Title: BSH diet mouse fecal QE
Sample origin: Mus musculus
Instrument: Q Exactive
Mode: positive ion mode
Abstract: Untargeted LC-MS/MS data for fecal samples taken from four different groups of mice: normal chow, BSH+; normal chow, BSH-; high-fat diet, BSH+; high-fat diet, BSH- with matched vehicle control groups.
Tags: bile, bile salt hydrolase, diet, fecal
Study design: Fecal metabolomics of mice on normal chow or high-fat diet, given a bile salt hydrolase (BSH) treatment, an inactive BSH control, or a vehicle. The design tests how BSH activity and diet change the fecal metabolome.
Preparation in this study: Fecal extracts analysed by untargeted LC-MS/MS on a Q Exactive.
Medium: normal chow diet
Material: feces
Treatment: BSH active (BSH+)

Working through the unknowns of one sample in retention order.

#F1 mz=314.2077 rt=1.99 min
# HIGH (> 33 %)
215.139 [C10H19N2O3+ loss of C5H9NO]
# MID (8–33 %)
314.208 [C15H28N3O4+ (precursor)]	169.134 [C9H17N2O+ loss of C6H11NO3]	197.129 [C10H17N2O2+ loss of C5H11NO2]	171.077 [C7H11N2O3+ loss of C8H17NO]
# LOW (≤ 8 %)
84.081 [C5H10N+]	116.071	86.097	269.187	153.066
ID: [M+H]+ of C15H27N3O4; a weak lead is Val-Pro-Val, CC(C)C(N)C(=O)N1CCCC1C(=O)NC(C(=O)O)C(C)C or something close to it.
Chance of each structure for C15H27N3O4 [M+H]+: Val-Pro-Val, CC(C)C(N)C(=O)N1CCCC1C(=O)NC(C(=O)O)C(C)C: 0.69; other: 0.31

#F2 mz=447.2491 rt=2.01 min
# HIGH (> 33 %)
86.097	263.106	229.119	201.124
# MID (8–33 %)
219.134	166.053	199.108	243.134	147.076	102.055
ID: Small ions: 147.076 C5H11N2O3+, 102.055 C4H8NO2+, 86.097 C5H12N+. Formula: undetermined. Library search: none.

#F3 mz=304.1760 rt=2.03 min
# HIGH (> 33 %)
304.174 [C14H26NO6+ (precursor)]	85.029 [C4H5O2+]	143.070 [C7H11O3+ loss of C7H15NO3]	86.097 [C5H12N+]	125.060 [C7H9O2+ loss of C7H17NO4]	145.097
# MID (8–33 %)
132.102 [C6H14NO2+ loss of C8H12O4]	263.140	84.081 [C5H10N+]	84.045 [C4H6NO+]
ID: C14H26NO6+; most likely C14H25NO6 as [M+H]+. No structure assigned.

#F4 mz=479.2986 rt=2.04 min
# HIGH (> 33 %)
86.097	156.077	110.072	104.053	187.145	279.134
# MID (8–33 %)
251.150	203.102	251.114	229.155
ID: Small ions: 156.077 C6H10N3O2+, 110.072 C5H8N3+, 86.097 C5H12N+. Ranked ion formulas (unconfirmed): C23H39N6O5+, score 0.11. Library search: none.

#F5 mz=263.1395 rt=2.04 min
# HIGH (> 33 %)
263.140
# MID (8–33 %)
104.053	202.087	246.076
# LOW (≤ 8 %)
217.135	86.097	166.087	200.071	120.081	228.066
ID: Best ion formula, uncertain: C14H19N2O3+. A better scan would help confirm this.

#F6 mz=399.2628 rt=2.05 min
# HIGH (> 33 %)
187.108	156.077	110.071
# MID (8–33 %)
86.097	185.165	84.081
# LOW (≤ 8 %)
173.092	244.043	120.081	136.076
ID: Small ions: 156.077 C6H10N3O2+, 110.071 C5H8N3+, 86.097 C5H12N+, 84.081 C5H10N+. Formula: undetermined. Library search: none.

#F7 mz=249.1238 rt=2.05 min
# HIGH (> 33 %)
249.125 [C13H17N2O3+ (precursor)]	232.097 [C13H14NO3+ loss of NH3]	203.090	214.087 [C13H12NO2+ loss of H2O + NH3]	158.097 [C11H12N+ loss of C2H5NO3]
# MID (8–33 %)
231.114 [C13H15N2O2+ loss of H2O]	144.081 [C10H10N+ loss of C3H7NO3]	172.076 [C11H10NO+ loss of C2H7NO2]	86.097 [C5H12N+ loss of C8H5NO3]	213.112
ID: Best ion formula, uncertain: C13H17N2O3+.

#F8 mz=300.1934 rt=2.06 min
# HIGH (> 33 %)
89.060	116.071 [C5H10NO2+ loss of C9H16N2O2]	133.086	283.176	86.097 [C5H12N+]	157.134 [C8H17N2O+ loss of C6H9NO3]
# MID (8–33 %)
169.098 [C8H13N2O2+ loss of C6H13NO2]	141.103 [C7H13N2O+ loss of C7H13NO3]	300.192 [C14H26N3O4+ (precursor)]	177.113
ID: Best ion formula, uncertain: C14H26N3O4+.

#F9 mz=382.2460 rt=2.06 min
# HIGH (> 33 %)
110.071 [C5H8N3+]	251.151 [C12H19N4O2+ loss of C6H13NO2]	223.156 [C11H19N4O+ loss of C7H13NO3]
# MID (8–33 %)
269.161 [C12H21N4O3+ loss of C6H11NO]	86.097 [C5H12N+]	166.061 [C7H8N3O2+]	382.245 [C18H32N5O4+ (precursor)]	234.124 [C12H16N3O2+ loss of C6H16N2O2]	178.134 [C10H16N3+]	235.128
ID: [M+H]+ of C18H31N5O4; a weak lead is CCC(C)C(N)C(=O)NC(Cc1cnc[nH]1)C(=O)NC(CC(C)C)C(=O)O or something close to it. Likely class: Polypeptides.
Chance of each structure for C18H31N5O4 [M+H]+: CC(C)CC(N)C(=O)NC(Cc1cnc[nH]1)C(=O)NC(CC(C)C)C(=O)O: 0.15; CCC(C)C(NC(=O)C(Cc1cnc[nH]1)NC(=O)C(N)CC(C)C)C(=O)O: 0.09; CCC(C)C(N)C(=O)NC(Cc1cnc[nH]1)C(=O)NC(CC(C)C)C(=O)O: 0.05; CCC(C)C(N)C(=O)NC(Cc1cnc[nH]1)C(=O)NC(C(=O)O)C(C)CC: 0.04; other: 0.67

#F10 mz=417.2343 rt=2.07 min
# HIGH (> 33 %)
86.097 [C5H12N+]	247.111
# MID (8–33 %)
201.124 [C9H17N2O3+]	229.119 [C10H17N2O4+ loss of C8H16N2O3]	189.124 [C8H17N2O3+]	417.233 [C18H33N4O7+ (precursor)]	175.120 [C6H15N4O2+]	84.081 [C5H10N+]	143.118 [C7H15N2O+]	110.071 [C5H8N3+]
ID: C18H33N4O7+; most likely C18H32N4O7 as [M+H]+. No structure assigned. A better scan would help confirm this.

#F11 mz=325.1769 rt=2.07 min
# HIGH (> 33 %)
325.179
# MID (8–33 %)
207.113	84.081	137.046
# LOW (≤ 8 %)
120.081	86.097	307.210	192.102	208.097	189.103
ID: Small ions: 137.046 C5H5N4O+, 120.081 C8H10N+, 86.097 C5H12N+, 84.081 C5H10N+. Formula: undetermined. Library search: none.

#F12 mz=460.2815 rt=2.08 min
# HIGH (> 33 %)
86.097 [C5H12N+]	147.077 [C5H11N2O3+]	201.124 [C9H17N2O3+]	173.129 [C8H17N2O2+]	260.161 [C11H22N3O4+]
# MID (8–33 %)
130.050 [C5H8NO3+]	232.130 [C9H18N3O4+]	230.078 [C8H12N3O5+]	215.104 [C9H15N2O4+]	187.108 [C8H15N2O3+]
ID: Best ion formula, uncertain: C25H38N3O5+. Another ion of the same compound would help confirm this.

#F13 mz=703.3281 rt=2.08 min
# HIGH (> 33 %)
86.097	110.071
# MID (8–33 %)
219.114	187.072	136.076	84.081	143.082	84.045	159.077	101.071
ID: Small ions: 159.077 C6H11N2O3+, 143.082 C6H11N2O2+, 136.076 C8H10NO+, 110.071 C5H8N3+, 101.071 C4H9N2O+, 86.097 C5H12N+, 84.081 C5H10N+, 84.045 C4H6NO+. Formula: undetermined. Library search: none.

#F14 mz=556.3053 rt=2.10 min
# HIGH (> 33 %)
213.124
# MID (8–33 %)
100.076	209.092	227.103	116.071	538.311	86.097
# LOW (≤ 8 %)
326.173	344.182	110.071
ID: Small ions: 116.071 C5H10NO2+, 100.076 C5H10NO+, 86.097 C5H12N+. Formula: undetermined. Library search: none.

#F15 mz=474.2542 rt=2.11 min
# HIGH (> 33 %)
86.097 [C5H12N+]	244.093 [C9H14N3O5+]
# MID (8–33 %)
357.178 [C15H25N4O6+ loss of C5H11NO2]	216.098 [C8H14N3O4+]	226.083 [C9H12N3O4+]	102.055 [C4H8NO2+]	231.170 [C11H23N2O3+]	129.102 [C6H13N2O+]	199.072 [C8H11N2O4+]	84.045 [C4H6NO+]
ID: Best ion formula, uncertain: C20H36N5O8+.
Chance of each structure for C20H35N5O8 [M+H]+: CC(C)CC(NC(=O)C(CCC(=O)O)NC(=O)C(N)CC(N)=O)C(=O)NC(C(=O)O)C(C)C (in silico): 0.07; CCC(C)C(NC(=O)C(CCC(=O)O)NC(=O)C(N)CC(N)=O)C(=O)NC(C(=O)O)C(C)C (in silico): 0.03; other: 0.90

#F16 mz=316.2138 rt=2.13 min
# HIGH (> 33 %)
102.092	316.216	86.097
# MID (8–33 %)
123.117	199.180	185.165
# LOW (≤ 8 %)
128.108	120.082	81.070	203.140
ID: Small ions: 128.108 C7H14NO+, 123.117 C9H15+, 102.092 C5H12NO+, 86.097 C5H12N+, 81.070 C6H9+. Formula: undetermined. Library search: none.

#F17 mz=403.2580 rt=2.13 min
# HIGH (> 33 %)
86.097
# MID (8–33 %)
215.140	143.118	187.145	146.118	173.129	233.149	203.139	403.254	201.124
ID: Small ions: 173.129 C8H17N2O2+, 146.118 C7H16NO2+, 143.118 C7H15N2O+, 86.097 C5H12N+. Formula: undetermined. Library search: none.

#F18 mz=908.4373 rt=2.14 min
# HIGH (> 33 %)
506.261	233.129 [C13H17N2O2+]	228.135 [C10H18N3O3+]	229.119 [C10H17N2O4+]	389.182	261.124 [C14H17N2O3+]	136.076 [C8H10NO+]
# MID (8–33 %)
246.146	181.061 [C8H9N2O3+]	183.113 [C9H15N2O2+]
ID: Best ion formula, uncertain: C40H62N9O15+.

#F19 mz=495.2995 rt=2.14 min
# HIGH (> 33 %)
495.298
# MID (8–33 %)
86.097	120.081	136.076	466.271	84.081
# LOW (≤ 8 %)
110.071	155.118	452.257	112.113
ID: Small ions: 155.118 C8H15N2O+, 136.076 C8H10NO+, 120.081 C8H10N+, 112.113 C7H14N+, 110.071 C5H8N3+, 86.097 C5H12N+, 84.081 C5H10N+. Formula: undetermined. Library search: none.

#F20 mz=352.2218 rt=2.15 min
# HIGH (> 33 %)
352.221 [C16H31N3NaO4+ (precursor)]	159.113 [C7H15N2O2+ loss of C9H16NNaO2]	239.137 [C10H20N2NaO3+ loss of C6H11NO]
# MID (8–33 %)
121.065 [C8H9O+]	120.081 [C8H10N+]	253.153 [C11H22N2NaO3+ loss of C5H9NO]	154.084 [C6H13NNaO2+ loss of C10H18N2O2]	187.108 [C8H15N2O3+ loss of C8H16NNaO]
# LOW (≤ 8 %)
166.086 [C9H12NO2+ loss of C7H19N2NaO2]	86.097 [C5H12N+]
ID: Best ion formula, uncertain: C16H31N3NaO4+.

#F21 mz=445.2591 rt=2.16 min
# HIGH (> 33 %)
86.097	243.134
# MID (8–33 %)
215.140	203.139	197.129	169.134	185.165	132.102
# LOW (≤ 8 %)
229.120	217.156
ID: Small ions: 169.134 C9H17N2O+, 132.102 C6H14NO2+, 86.097 C5H12N+. Formula: undetermined. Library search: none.

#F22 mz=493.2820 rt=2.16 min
# HIGH (> 33 %)
493.282 [C28H37N4O4+ (precursor)]
# MID (8–33 %)
265.086 [C17H13O3+]	155.118 [C8H15N2O+]	251.071 [C16H11O3+]	229.202 [C11H25N4O+]	464.255 [C27H34N3O4+ loss of CH3N]	98.097 [C6H12N+]	119.049 [C8H7O+]
# LOW (≤ 8 %)
112.112 [C7H14N+]	120.057 [C8H8O+•]
ID: [M+H]+ of C28H36N4O4; a weak lead is O=C1C2c3cc(ccc3OC2c2ccc(O)cc2)C2CC(O)=NCCCN1CCCCNCCCN2 or something close to it. Likely class: 2-arylbenzofuran flavonoids.
Chance of each structure for C28H36N4O4 [M+H]+: O=C1C2c3cc(ccc3OC2c2ccc(O)cc2)C2CC(O)=NCCCN1CCCCNCCCN2: 0.35; O=C1CC2NCCCNCCCCN(CCCN1)C(=O)C=Cc1ccc(O)c(c1)Oc1ccc2cc1: 0.12; O=C1CC2NCCCNCCCCN(CCCN1)C(=O)C1c3c(cccc32)OC1c1ccc(O)cc1: 0.11; O=C1CC2NCCCCNCCCN(CCCN1)C(=O)C1c3cc2ccc3OC1c1ccc(O)cc1: 0.06; other: 0.36

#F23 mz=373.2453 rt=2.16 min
# HIGH (> 33 %)
86.097 [C5H12N+]
# MID (8–33 %)
196.145 [C10H18N3O+ loss of C7H15NO4]	132.102 [C6H14NO2+]	242.150 [C11H20N3O3+ loss of C6H13NO2]	157.134 [C8H17N2O+]	197.129 [C10H17N2O2+ loss of C7H16N2O3]	355.234 [C17H31N4O4+ loss of H2O]	224.140 [C11H18N3O2+ loss of C6H15NO3]	214.155 [C10H20N3O2+ loss of C7H13NO3]	143.118 [C7H15N2O+]
ID: [M+H]+ of C17H32N4O5; a weak lead is Gln-Leu-Ile, CCC(C)C(NC(=O)C(CC(C)C)NC(=O)C(N)CCC(N)=O)C(=O)O or something close to it. Likely class: Carboxylic acids and derivatives.

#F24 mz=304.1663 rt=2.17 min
# HIGH (> 33 %)
188.071 [C11H10NO2+ loss of C5H12N2O]	205.098 [C11H13N2O2+ loss of C5H9NO]	197.045
# MID (8–33 %)
304.168 [C16H22N3O3+ (precursor)]	286.201	86.097 [C5H12N+]	241.071	269.174	160.097 [C7H14NO3+ loss of C9H8N2]	143.118 [C7H15N2O+ loss of C9H7NO2]
ID: [M+H]+ of C16H21N3O3; probably Val-trp, CC(C)C(N)C(=O)NC(Cc1c[nH]c2ccccc12)C(=O)O or a near isomer.
Chance of each structure for C16H21N3O3 [M+H]+: Val-trp, CC(C)C(N)C(=O)NC(Cc1c[nH]c2ccccc12)C(=O)O: 0.26; NCCCCC(=O)NC(Cc1c[nH]c2ccccc12)C(=O)O (in silico): 0.04; 2-(2-aminopentanoylamino)-3-(1H-indol-3-yl)propanoic acid, CCCC(N)C(=O)NC(Cc1c[nH]c2ccccc12)C(=O)O: 0.04; other: 0.66

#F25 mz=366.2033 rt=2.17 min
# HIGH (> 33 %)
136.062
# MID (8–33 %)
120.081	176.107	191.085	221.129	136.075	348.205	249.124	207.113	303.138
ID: Small ions: 136.062 C5H6N5+, 120.081 C8H10N+. Formula: undetermined. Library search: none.

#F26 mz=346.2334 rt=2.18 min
# HIGH (> 33 %)
187.144 [C9H19N2O2+ loss of C7H13NO3]	86.097 [C5H12N+]	215.139 [C10H19N2O3+ loss of C6H13NO2]
# MID (8–33 %)
233.150 [C10H21N2O4+ loss of C6H11NO]	142.123 [C8H16NO+]	132.102 [C6H14NO2+]
# LOW (≤ 8 %)
101.071 [C4H9N2O+]	160.061 [C6H10NO4+ loss of C10H22N2O]	197.129 [C10H17N2O2+ loss of C6H15NO3]	152.107 [C9H14NO+ loss of C7H18N2O4]
ID: [M+H]+ of C16H31N3O5; a weak lead is Thr-Leu-Ile, CCC(C)C(NC(=O)C(CC(C)C)NC(=O)C(N)C(C)O)C(=O)O or something close to it. Likely class: Polypeptides.
Chance of each structure for C16H31N3O5 [M+H]+: Thr-Ile-Ile, CCC(C)C(NC(=O)C(NC(=O)C(N)C(C)O)C(C)CC)C(=O)O: 0.13; Thr-Ile-Leu, CCC(C)C(NC(=O)C(N)C(C)O)C(=O)NC(CC(C)C)C(=O)O: 0.07; Thr-Leu-Ile, CCC(C)C(NC(=O)C(CC(C)C)NC(=O)C(N)C(C)O)C(=O)O: 0.05; other: 0.75

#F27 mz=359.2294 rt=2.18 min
# HIGH (> 33 %)
200.140 [C9H18N3O2+ loss of C7H13NO3]	86.097 [C5H12N+]
# MID (8–33 %)
228.135 [C10H18N3O3+ loss of C6H13NO2]	183.113 [C9H15N2O2+ loss of C7H16N2O3]	155.118 [C8H15N2O+]	112.087 [C5H10N3+]	141.103 [C7H13N2O+]	132.102 [C6H14NO2+]
# LOW (≤ 8 %)
315.144	325.176
ID: [M+H]+ of C16H30N4O5; a weak lead is Leu-Asn-Ile, CCC(C)C(NC(=O)C(CC(N)=O)NC(=O)C(N)CC(C)C)C(=O)O or something close to it. Likely class: Polypeptides.

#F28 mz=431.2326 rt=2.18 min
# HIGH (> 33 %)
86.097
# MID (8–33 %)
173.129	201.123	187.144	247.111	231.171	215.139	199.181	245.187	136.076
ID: Small ions: 173.129 C8H17N2O2+, 136.076 C8H10NO+, 86.097 C5H12N+. Ranked ion formulas (unconfirmed): C19H35N4O5S+, score 0.36; C27H31N2O3+, score 0.09. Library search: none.

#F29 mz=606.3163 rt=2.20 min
# HIGH (> 33 %)
86.097 [C5H12N+]	215.140 [C10H19N2O3+]	120.081 [C8H10N+]
# MID (8–33 %)
110.071 [C5H8N3+]	157.134 [C8H17N2O+]	228.135 [C10H18N3O3+]	251.151 [C12H19N4O2+]	299.172 [C13H23N4O4+]	185.129 [C9H17N2O2+]	136.076 [C8H10NO+]
ID: C29H44N5O9+; most likely C29H43N5O9 as [M+H]+. No structure assigned. A better scan would help confirm this.
Chance of each structure for C29H43N5O9 [M+H]+: CC(C)C(NC(=O)C1CCCN1C(=O)C(NC(=O)C(CCC(=O)O)NC(=O)C(N)Cc1ccc(O)cc1)C(C)C)C(=O)O (in silico): 0.15; other: 0.85

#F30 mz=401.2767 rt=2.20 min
# HIGH (> 33 %)
86.097 [C5H12N+]	127.087 [C6H11N2O+]	157.134 [C8H17N2O+]	231.171 [C11H23N2O3+ loss of C8H14N2O2]	143.118 [C7H15N2O+]
# MID (8–33 %)
185.129 [C9H17N2O2+]	171.113 [C8H15N2O2+]	286.156	217.155 [C10H21N2O3+ loss of C9H16N2O2]	258.160
ID: C19H37N4O5+; most likely C19H36N4O5 as [M+H]+. No structure assigned. A better scan would help confirm this.

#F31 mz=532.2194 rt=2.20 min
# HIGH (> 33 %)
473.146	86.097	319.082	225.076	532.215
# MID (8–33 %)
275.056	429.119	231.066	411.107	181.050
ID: Neutral losses: C3H9N to 473.146. Small ions: 86.097 C5H12N+. Formula: undetermined. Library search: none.

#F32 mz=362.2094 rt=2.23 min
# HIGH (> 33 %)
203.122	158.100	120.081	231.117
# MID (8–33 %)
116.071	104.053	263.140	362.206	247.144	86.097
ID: Best ion formula, uncertain: C19H28N3O4+. A better scan would help confirm this.

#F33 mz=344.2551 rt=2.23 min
# HIGH (> 33 %)
86.097 [C5H12N+]	185.165 [C10H21N2O+ loss of C7H13NO3]	213.160 [C11H21N2O2+ loss of C6H13NO2]
# LOW (≤ 8 %)
199.181 [C11H23N2O+ loss of C6H11NO3]	231.171 [C11H23N2O3+ loss of C6H11NO]	245.187 [C12H25N2O3+ loss of C5H9NO]	132.102	227.176
ID: [M+H]+ of C17H33N3O4; a weak lead is Val-Leu-Ile, CCC(C)C(NC(=O)C(CC(C)C)NC(=O)C(N)C(C)C)C(=O)O or something close to it. Likely class: Polypeptides.

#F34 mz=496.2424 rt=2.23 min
# HIGH (> 33 %)
496.244 [C27H34N3O6+ (precursor)]	408.145 [C23H22NO6+ loss of C4H12N2]
# MID (8–33 %)
86.097 [C5H12N+]	175.039 [C10H7O3+]	149.060 [C9H9O2+]
# LOW (≤ 8 %)
351.088 [C20H15O6+ loss of C7H19N3]	325.108 [C19H17O5+ loss of C8H17N3O]	187.144 [C9H19N2O2+]	479.221	478.233 [C27H32N3O5+ loss of H2O]
ID: C27H34N3O6+; most likely C27H33N3O6 as [M+H]+. No structure assigned. A better scan would help confirm this.
Chance of each structure for C27H33N3O6 [M+H]+: COc1ccc2cc1Oc1cc(cc(OC)c1O)C=CC(=O)NCCCCNCCCNC(=O)C=C2: 0.06; COc1cc2ccc1Oc1cc(cc(OC)c1O)C=CC(=O)NCCCCNCCCNC(=O)C=C2 (in silico): 0.04; COc1c2ccc(c1OC)Oc1cc(ccc1O)C=CC(=O)NCCCNCCCCNC(=O)C=C2: 0.03; other: 0.87
